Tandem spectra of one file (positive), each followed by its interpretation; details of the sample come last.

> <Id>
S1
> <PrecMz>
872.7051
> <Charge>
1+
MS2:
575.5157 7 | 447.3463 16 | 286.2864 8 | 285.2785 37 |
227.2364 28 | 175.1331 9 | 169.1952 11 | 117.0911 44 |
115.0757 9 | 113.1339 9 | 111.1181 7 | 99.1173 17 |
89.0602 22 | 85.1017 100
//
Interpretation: Tentative composition C46H98NO13+. RT 410 s.
Possible structures for C46H94O13 [M+NH4]+ (probability): CCCCCCCCCCCCCOCC(C)OCC(C)OCC(C)OCC(C)OCC(C)OCC(C)OCC(C)OCC(C)OCC(C)OCCOCCOCCO (in silico) (15%); not listed (85%)
Peaks: 85.1017 C6H13+; 99.1173 C7H15+; 115.0757 C6H11O2+; 117.0911 C6H13O2+; 169.1952 C12H25+; 175.1331 C9H19O3+; 227.2364 C15H31O+; 285.2785 C18H37O2+; 447.3463 C28H47O4+

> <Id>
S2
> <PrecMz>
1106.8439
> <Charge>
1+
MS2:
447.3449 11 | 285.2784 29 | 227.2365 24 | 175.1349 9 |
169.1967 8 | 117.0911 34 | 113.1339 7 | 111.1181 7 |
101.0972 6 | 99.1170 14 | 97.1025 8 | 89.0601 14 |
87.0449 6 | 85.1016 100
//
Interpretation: Small ions: 117.0911 C6H13O2+, 99.1170 C7H15+, 89.0601 C4H9O2+, 85.1016 C6H13+. No confident formula. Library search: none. RT 417 s.

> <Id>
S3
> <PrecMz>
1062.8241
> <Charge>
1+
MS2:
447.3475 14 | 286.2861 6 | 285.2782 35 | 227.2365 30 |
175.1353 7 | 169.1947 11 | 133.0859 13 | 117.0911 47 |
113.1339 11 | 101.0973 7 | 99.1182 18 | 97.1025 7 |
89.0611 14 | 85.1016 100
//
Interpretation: Small ions: 169.1947 C12H25+, 117.0911 C6H13O2+, 85.1016 C6H13+. No confident formula. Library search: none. RT 417 s.

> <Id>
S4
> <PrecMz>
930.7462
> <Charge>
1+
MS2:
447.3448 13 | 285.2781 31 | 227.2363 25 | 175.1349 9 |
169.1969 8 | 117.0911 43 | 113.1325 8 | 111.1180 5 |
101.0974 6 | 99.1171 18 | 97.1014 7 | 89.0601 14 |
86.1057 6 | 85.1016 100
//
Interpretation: Small ions: 117.0911 C6H13O2+, 113.1325 C8H17+, 99.1171 C7H15+, 97.1014 C7H13+, 89.0601 C4H9O2+, 85.1016 C6H13+. No confident formula. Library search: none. RT 423 s.

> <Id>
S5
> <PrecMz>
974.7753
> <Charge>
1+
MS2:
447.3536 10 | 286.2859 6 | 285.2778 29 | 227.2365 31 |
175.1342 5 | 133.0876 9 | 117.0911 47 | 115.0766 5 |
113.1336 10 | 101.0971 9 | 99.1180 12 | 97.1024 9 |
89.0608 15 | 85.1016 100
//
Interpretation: Small ions: 117.0911 C6H13O2+, 85.1016 C6H13+. No confident formula. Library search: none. RT 423 s.

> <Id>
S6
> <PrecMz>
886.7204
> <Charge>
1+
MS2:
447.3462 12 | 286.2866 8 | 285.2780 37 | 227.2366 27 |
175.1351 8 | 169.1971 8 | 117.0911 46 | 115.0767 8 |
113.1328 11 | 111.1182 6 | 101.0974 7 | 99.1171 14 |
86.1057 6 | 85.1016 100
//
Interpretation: Small ions: 117.0911 C6H13O2+, 113.1328 C8H17+, 99.1171 C7H15+, 85.1016 C6H13+. No confident formula. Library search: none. RT 428 s.

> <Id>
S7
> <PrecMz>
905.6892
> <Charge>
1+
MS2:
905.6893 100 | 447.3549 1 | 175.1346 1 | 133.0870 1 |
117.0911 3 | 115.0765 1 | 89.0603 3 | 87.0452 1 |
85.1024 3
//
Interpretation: Small ions: 117.0911 C6H13O2+, 89.0603 C4H9O2+. No confident formula. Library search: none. RT 450 s.

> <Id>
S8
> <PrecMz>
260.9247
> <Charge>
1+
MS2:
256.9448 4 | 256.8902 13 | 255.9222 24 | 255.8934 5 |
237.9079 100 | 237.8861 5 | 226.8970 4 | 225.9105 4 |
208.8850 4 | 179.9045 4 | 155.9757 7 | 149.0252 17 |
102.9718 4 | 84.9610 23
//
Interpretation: Reads as inorganic or metal-containing ion. RT 482 s.

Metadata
Source given for the study: environmental samples
Mass spectrometer: Q Exactive
Preparation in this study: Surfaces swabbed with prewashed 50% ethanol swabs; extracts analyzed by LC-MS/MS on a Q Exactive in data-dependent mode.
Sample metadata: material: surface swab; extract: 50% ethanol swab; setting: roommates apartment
Data set: MS Human Habitat Group 4
Repository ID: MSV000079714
